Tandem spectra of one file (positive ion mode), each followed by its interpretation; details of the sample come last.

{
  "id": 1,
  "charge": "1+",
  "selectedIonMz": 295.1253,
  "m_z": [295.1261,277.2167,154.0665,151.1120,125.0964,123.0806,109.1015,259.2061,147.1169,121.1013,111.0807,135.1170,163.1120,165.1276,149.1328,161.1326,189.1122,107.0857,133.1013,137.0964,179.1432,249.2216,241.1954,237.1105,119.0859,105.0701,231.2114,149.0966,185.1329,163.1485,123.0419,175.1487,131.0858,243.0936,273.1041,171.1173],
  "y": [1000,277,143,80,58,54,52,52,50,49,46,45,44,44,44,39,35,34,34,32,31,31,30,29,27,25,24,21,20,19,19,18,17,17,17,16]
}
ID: Fragments with one fitting formula: 137.0964 C9H13O+, 131.0858 C10H11+, 125.0964 C8H13O+, 123.0806 C8H11O+, 111.0807 C7H11O+, 109.1015 C8H13+, 107.0857 C8H11+, 105.0701 C8H9+. Observed at 295 s.

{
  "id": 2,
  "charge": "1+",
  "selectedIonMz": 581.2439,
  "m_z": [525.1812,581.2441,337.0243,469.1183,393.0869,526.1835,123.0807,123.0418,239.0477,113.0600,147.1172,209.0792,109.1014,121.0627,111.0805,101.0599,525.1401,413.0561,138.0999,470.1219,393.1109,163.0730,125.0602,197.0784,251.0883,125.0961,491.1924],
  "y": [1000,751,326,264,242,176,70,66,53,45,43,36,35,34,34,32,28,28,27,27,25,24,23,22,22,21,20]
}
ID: Neutral losses: C4H8 to 525.1812. Fragments with one fitting formula: 123.0807 C8H11O+. Observed at 498 s.

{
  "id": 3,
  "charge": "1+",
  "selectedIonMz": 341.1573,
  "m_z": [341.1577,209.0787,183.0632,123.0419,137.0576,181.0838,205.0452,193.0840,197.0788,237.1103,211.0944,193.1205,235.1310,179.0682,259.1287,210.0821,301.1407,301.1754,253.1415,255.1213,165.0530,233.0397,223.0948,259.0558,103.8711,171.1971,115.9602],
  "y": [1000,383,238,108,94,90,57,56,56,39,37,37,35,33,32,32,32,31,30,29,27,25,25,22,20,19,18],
  "annotation": ["C15H26NaO7+ precursor","C9H14NaO4+","C7H12NaO4+","C5H8NaO2+","C6H10NaO2+","C8H14NaO3+","","C9H14NaO3+","C8H14NaO4+","C11H18NaO4+","C9H16NaO4+","C10H18NaO2+","C12H20NaO3+","C8H12NaO3+","","","","","C12H22NaO4+","C11H20NaO5+","C7H10NaO3+","","C10H16NaO4+","","","",""]
}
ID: Best ion formula, uncertain: C15H26NaO7+. Another ion of the same compound would help confirm this. Observed at 641 s.

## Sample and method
Sample origin: Streptomyces sp.
Instrument: Q Exactive
Run details: material: culture extract; extract: methanol; time: 14 days; medium: ISP-2 agar; method: C18 reversed phase, positive mode DDA, Q Exactive
Project: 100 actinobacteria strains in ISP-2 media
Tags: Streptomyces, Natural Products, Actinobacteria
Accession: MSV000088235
